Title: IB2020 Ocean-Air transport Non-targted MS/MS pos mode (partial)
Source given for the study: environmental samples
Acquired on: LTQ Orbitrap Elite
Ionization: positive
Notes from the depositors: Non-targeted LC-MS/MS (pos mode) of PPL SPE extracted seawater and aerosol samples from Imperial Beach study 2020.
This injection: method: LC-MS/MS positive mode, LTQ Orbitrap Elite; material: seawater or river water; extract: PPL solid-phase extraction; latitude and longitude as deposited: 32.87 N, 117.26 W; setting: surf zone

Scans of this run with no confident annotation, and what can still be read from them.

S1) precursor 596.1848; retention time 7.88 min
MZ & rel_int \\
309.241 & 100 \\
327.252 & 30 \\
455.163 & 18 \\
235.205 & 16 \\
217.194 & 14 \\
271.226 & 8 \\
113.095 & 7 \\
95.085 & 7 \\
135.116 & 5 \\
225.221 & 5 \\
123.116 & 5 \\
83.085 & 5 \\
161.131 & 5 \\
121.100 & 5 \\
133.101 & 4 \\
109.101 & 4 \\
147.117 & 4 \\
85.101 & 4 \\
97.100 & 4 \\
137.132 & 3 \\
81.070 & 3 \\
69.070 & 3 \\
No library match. No formula scored well. Precursor loses C2H8NO4P to 455.163. Low-mass fragments fit 135.116 C10H15+, 113.095 C7H13O+, 95.085 C7H11+.

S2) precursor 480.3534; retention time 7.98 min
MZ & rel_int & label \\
318.299 & 100 & C18H40NO3+ \\
300.288 & 33 & C18H38NO2+ \\
282.278 & 16 & C18H36NO+ \\
206.102 & 7 & C8H16NO5+ \\
224.114 & 7 &  \\
360.309 & 5 & C20H42NO4+ \\
341.175 & 4 &  \\
329.833 & 4 &  \\
436.808 & 4 &  \\
70.927 & 4 &  \\
237.098 & 4 &  \\
143.997 & 4 &  \\
132.066 & 4 & C5H10NO3+ \\
187.110 & 4 &  \\
196.025 & 4 &  \\
318.807 & 4 &  \\
103.039 & 4 &  \\
148.168 & 4 &  \\
60.044 & 4 &  \\
397.470 & 4 &  \\
54.012 & 3 &  \\
A weak lead: HexSPB 18:0;O3, C24H49NO8, [M+H]+.

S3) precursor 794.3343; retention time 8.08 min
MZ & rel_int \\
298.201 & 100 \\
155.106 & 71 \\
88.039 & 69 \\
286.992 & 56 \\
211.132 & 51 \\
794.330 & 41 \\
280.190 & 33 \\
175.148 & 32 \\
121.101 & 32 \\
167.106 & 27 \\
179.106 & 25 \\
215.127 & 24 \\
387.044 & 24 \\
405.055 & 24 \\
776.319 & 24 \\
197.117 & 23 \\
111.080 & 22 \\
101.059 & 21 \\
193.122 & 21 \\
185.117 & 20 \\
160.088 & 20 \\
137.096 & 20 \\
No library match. No formula scored well. Precursor loses H2O to 776.319. Low-mass fragments fit 167.106 C10H15O2+, 155.106 C9H15O2+, 137.096 C9H13O+, 121.101 C9H13+, 111.080 C7H11O+, 101.059 C5H9O2+, 88.039 C3H6NO2+.

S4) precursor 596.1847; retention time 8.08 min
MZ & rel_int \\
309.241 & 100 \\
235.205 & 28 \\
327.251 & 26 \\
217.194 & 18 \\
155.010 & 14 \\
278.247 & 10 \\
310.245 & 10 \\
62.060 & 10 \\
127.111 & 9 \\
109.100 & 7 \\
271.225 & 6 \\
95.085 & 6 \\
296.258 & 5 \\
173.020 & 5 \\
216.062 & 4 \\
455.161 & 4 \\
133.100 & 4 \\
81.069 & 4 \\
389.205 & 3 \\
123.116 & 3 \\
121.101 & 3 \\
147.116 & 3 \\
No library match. No formula scored well. Low-mass fragments fit 127.111 C8H15O+, 109.100 C8H13+, 95.085 C7H11+, 62.060 C2H8NO+.

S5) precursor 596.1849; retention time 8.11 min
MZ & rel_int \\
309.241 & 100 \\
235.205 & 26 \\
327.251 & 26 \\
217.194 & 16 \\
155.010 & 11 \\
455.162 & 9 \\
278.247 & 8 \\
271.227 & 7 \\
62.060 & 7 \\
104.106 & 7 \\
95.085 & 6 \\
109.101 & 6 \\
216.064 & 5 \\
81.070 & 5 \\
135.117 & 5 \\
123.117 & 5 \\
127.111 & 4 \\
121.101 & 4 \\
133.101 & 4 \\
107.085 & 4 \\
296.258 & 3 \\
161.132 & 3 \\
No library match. No formula scored well. Low-mass fragments fit 104.106 C5H14NO+, 95.085 C7H11+, 81.070 C6H9+, 62.060 C2H8NO+.

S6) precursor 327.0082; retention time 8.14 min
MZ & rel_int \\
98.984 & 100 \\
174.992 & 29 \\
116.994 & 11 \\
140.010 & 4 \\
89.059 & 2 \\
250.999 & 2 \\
Best ion formula, uncertain: C9H19Cl3O4P+. Likely class: Organic phosphoric acids and derivatives.
Candidates for C9H18Cl3O4P [M+H]+, with the chance of each: Tris(1-chloro-2-propyl)phosphate, CC(CCl)OP(=O)(OC(C)CCl)OC(C)CCl: 0.30 | Tris(2-chloropropyl) phosphate, CC(Cl)COP(=O)(OCC(C)Cl)OCC(C)Cl: 0.04 | other: 0.66

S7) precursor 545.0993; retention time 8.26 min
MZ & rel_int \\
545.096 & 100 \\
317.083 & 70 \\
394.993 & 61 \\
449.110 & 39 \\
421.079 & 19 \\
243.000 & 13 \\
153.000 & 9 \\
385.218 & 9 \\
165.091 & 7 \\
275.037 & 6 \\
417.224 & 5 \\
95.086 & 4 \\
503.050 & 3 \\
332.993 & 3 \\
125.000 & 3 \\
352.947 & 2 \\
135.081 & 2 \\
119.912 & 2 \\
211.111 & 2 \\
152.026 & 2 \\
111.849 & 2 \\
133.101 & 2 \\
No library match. No formula scored well. Low-mass fragments fit 165.091 C10H13O2+, 95.086 C7H11+.

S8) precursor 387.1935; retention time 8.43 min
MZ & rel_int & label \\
331.129 & 100 & C17H24KO4+ (C4H8 lost) \\
175.015 & 15 & C8H8KO2+ \\
275.067 & 11 & C13H16KO4+ \\
231.077 & 9 & C12H16KO2+ \\
83.049 & 3 &  \\
332.133 & 3 &  \\
101.059 & 2 &  \\
Best ion formula, uncertain: C21H32KO4+. This ion alone may not settle the call.

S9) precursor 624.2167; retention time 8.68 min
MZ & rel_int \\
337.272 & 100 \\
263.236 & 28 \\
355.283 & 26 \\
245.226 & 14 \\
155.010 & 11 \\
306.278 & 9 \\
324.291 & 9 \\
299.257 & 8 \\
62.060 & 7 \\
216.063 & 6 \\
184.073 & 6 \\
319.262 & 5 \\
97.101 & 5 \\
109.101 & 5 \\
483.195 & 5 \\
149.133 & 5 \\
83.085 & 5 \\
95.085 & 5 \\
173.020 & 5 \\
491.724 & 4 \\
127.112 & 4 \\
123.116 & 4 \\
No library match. No formula scored well. Low-mass fragments fit 109.101 C8H13+, 97.101 C7H13+, 62.060 C2H8NO+.

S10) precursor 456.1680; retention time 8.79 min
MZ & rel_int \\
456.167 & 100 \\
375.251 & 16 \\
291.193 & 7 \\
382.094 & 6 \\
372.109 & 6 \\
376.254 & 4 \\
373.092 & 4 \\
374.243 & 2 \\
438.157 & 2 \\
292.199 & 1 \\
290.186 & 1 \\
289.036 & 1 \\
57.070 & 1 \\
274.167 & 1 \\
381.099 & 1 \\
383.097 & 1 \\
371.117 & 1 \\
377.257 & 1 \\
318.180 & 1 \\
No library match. No formula scored well. Precursor loses H2O to 438.157. Low-mass fragments fit 57.070 C4H9+.

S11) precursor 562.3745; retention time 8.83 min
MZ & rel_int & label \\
104.107 & 100 & C5H14NO+ \\
562.372 & 41 & C32H52NO7+ (precursor) \\
132.102 & 32 & C6H14NO2+ \\
105.110 & 10 &  \\
178.107 & 9 & C7H16NO4+ \\
133.105 & 4 &  \\
86.096 & 3 &  \\
[M+H]+ of C32H51NO7; probably LDGCC 22:6, CCC=CCC=CCC=CCC=CCC=CCC=CCCC(=O)OCC(O)COC(OCC[N+](C)(C)C)C(=O)[O-] or a near isomer.
Candidates for C32H51NO7 [M+H]+, with the chance of each: LDGCC 22:6, CCC=CCC=CCC=CCC=CCC=CCC=CCCC(=O)OCC(O)COC(OCC[N+](C)(C)C)C(=O)[O-]: 0.80 | other: 0.20

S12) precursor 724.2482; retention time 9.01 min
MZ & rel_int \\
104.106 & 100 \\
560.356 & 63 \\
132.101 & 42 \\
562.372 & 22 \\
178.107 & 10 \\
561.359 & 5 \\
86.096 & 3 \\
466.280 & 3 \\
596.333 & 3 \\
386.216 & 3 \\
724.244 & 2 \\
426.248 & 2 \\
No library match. No formula scored well. Low-mass fragments fit 132.101 C6H14NO2+, 104.106 C5H14NO+. Often a marker: 104.106 (choline); isomers are possible.

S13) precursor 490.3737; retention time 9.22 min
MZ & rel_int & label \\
490.372 & 100 & C26H52NO7+ (precursor) \\
104.106 & 45 & C5H14NO+ \\
132.101 & 14 & C6H14NO2+ \\
105.110 & 2 &  \\
86.096 & 1 &  \\
[M+H]+ of C26H51NO7; probably LDGCC 16:0, CCCCCCCCCCCCCCCC(=O)OCC(O)COC(OCC[N+](C)(C)C)C(=O)[O-] or a near isomer.
Candidates for C26H51NO7 [M+H]+, with the chance of each: LDGCC 16:0, CCCCCCCCCCCCCCCC(=O)OCC(O)COC(OCC[N+](C)(C)C)C(=O)[O-]: 0.84 | other: 0.16

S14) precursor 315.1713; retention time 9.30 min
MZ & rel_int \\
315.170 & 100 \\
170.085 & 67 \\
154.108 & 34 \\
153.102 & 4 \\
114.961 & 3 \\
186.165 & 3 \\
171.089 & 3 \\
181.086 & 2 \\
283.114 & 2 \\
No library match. No formula scored well. Low-mass fragments fit 154.108 C6H12N5+, 153.102 C8H13N2O+.

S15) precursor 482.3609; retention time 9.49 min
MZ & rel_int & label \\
104.106 & 100 & C5H14NO+ \\
482.360 & 23 & C24H53NO6P+ (precursor) \\
184.073 & 21 & C5H15NO4P+ \\
86.096 & 5 & C5H12N+ \\
124.999 & 4 &  \\
Likely the lipid LPC O-16:0 (C24H52NO6P, [M+H]+).
